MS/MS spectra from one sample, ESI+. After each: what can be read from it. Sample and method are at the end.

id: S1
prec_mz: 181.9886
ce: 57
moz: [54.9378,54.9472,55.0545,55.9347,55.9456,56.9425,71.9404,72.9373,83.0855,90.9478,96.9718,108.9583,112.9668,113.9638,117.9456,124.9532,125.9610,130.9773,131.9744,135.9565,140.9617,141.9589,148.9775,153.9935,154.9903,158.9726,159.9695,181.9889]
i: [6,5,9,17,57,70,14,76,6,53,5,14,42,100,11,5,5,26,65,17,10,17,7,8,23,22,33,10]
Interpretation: Likely inorganic or metal-containing ion. It comes off at 4.8 min.

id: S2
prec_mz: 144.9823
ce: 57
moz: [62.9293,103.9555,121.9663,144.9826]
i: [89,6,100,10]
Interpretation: Likely inorganic or metal-containing ion. It comes off at 4.7 min.

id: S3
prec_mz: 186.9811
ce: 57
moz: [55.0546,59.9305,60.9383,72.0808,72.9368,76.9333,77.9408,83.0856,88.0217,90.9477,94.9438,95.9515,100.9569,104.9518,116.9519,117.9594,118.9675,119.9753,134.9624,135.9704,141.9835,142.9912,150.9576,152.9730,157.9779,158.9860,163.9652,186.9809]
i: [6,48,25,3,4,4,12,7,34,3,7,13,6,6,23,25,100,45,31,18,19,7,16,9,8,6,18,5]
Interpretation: Likely inorganic or metal-containing ion. It comes off at 4.8 min.

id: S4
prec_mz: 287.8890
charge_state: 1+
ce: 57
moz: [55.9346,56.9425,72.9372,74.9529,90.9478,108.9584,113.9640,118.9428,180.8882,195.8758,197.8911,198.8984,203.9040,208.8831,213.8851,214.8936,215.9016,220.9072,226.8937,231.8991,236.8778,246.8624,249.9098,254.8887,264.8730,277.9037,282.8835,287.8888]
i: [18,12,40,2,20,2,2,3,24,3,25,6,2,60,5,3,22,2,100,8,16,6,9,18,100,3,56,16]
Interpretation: Likely inorganic or metal-containing ion. It comes off at 4.7 min.

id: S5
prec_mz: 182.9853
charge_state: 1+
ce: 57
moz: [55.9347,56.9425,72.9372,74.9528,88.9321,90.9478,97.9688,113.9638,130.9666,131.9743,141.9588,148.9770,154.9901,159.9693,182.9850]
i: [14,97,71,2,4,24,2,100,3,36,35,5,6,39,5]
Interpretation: Likely inorganic or metal-containing ion. It comes off at 4.8 min.

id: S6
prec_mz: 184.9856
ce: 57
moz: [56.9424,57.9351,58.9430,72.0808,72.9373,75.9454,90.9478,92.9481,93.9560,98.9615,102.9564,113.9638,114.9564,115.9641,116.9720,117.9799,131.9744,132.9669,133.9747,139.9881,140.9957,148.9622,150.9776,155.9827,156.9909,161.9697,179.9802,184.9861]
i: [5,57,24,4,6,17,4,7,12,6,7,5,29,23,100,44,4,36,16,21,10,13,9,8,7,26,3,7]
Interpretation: Likely inorganic or metal-containing ion. It comes off at 4.8 min.

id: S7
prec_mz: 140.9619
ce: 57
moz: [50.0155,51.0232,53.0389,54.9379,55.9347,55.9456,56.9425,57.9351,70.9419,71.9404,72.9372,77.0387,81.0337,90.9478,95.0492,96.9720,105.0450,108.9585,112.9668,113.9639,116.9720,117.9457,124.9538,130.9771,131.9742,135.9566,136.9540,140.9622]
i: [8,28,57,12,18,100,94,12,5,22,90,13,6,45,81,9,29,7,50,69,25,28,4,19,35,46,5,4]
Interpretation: Likely inorganic or metal-containing ion. The spectrum may be mixed. It comes off at 4.7 min.

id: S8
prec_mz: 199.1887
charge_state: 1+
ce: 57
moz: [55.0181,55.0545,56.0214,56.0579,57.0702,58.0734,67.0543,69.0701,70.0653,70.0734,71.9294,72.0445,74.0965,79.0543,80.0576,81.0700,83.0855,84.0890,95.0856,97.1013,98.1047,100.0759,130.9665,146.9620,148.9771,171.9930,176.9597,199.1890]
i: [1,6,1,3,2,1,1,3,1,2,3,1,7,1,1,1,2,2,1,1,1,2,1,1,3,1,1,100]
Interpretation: Fragments with one fitting formula: 74.0965 C4H12N+. No confident formula. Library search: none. It comes off at 4.7 min.

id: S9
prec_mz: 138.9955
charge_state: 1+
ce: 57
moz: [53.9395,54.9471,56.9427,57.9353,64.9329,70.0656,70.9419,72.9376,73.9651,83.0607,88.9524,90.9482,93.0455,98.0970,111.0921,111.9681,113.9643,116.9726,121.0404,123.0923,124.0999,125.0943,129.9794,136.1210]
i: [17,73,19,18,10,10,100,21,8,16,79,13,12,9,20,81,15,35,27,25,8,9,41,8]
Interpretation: Likely inorganic or metal-containing ion. It comes off at 4.8 min.

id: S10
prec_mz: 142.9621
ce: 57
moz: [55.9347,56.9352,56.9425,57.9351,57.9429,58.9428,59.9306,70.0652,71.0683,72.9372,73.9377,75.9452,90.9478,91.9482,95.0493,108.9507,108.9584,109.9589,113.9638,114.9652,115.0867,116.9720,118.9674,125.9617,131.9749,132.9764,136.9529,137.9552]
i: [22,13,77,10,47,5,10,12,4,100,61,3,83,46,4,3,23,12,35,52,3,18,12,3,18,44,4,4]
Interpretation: Likely inorganic or metal-containing ion. The spectrum may be mixed. It comes off at 4.8 min.

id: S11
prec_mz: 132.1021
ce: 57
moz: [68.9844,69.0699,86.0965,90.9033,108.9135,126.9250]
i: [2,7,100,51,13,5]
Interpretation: [M+H]+ of C6H13NO2; a weak lead is Leucine, CC(C)CC(N)C(=O)O or something close to it. Likely class: Carboxylic acids and derivatives. It comes off at 4.7 min.
Annotated peaks: 69.0699 = C5H9+ (CH5NO2 lost) | 86.0965 = C5H12N+ (CH2O2 lost)
Ranked candidates for C6H13NO2 [M+H]+: Leucine, CC(C)CC(N)C(=O)O, p=0.55 | Isoleucine, CCC(C)C(N)C(=O)O, p=0.10 | other, p=0.35

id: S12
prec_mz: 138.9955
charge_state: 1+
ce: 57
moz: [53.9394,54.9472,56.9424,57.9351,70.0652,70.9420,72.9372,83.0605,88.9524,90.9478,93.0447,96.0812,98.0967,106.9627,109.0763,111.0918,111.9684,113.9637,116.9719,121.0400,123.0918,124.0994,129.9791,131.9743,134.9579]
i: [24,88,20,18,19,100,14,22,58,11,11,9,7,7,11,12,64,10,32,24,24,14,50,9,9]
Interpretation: Likely inorganic or metal-containing ion. It comes off at 4.7 min.

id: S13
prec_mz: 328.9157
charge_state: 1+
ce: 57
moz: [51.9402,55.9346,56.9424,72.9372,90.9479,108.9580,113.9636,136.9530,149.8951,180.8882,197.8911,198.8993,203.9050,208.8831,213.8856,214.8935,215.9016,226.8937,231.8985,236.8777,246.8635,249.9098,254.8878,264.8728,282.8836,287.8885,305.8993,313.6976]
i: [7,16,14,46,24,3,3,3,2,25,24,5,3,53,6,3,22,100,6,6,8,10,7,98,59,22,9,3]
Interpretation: Likely inorganic or metal-containing ion. It comes off at 4.8 min.

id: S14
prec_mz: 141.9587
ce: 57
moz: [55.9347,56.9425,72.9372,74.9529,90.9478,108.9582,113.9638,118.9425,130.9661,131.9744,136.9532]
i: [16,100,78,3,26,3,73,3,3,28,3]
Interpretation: Likely inorganic or metal-containing ion. It comes off at 4.7 min.

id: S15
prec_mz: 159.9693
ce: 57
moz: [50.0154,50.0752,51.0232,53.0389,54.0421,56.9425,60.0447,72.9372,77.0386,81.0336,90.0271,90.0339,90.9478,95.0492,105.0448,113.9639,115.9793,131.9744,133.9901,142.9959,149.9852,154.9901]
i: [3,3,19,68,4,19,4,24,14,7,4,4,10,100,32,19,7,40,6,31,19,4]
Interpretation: Losses from the precursor: CO to 131.9744, CH2O2 to 113.9639. No confident formula. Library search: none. It comes off at 4.7 min.

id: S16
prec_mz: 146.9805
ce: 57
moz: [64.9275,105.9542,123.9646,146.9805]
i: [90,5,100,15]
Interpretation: Likely inorganic or metal-containing ion. It comes off at 4.7 min.

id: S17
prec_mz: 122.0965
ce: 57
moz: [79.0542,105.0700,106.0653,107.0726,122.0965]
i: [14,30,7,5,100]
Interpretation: C8H12N+; most likely C8H11N as [M+H]+. No structure assigned. Likely class: Benzene and substituted derivatives. The spectrum may be mixed. It comes off at 4.7 min.
Annotated peaks: 79.0542 = C6H7+ (C2H5N lost) | 105.0700 = C8H9+ (NH3 lost) | 106.0653 = C7H8N+ (CH4 lost) | 122.0965 = C8H12N+ (precursor)
Ranked candidates for C8H11N [M+H]+: 2,6-Xylidine, Cc1cccc(C)c1N, p=0.30 | 2,5-Xylidine, Cc1ccc(C)c(N)c1, p=0.07 | 3,5-Xylidine, Cc1cc(C)cc(N)c1, p=0.07 | other, p=0.56

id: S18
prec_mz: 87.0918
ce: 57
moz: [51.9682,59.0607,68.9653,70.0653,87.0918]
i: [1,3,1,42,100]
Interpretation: C4H11N2+; most likely C4H10N2 as [M+H]+. No structure assigned. It comes off at 4.7 min.
Annotated peaks: 59.0607 = C2H7N2+ (C2H4 lost) | 70.0653 = C4H8N+ (NH3 lost) | 87.0918 = C4H11N2+ (precursor)

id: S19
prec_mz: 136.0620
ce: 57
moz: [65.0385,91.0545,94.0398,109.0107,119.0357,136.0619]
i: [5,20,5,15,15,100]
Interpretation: The ion is C5H6N5+. The spectrum may be mixed. It comes off at 4.7 min.

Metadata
Source given for the study: Eggerthella lenta
Mass spectrometer: Thermo Q Exactive HF hybrid Orbitrap
Run details: chromatography: HILIC; ACQUITY UPLC BEH Amide (150 x 2.1mm,1.7um); material: Bacterial culture supernatant; time: 56; sample: HR_c_TP4i_1; time point: TP4; strain: c
Dataset: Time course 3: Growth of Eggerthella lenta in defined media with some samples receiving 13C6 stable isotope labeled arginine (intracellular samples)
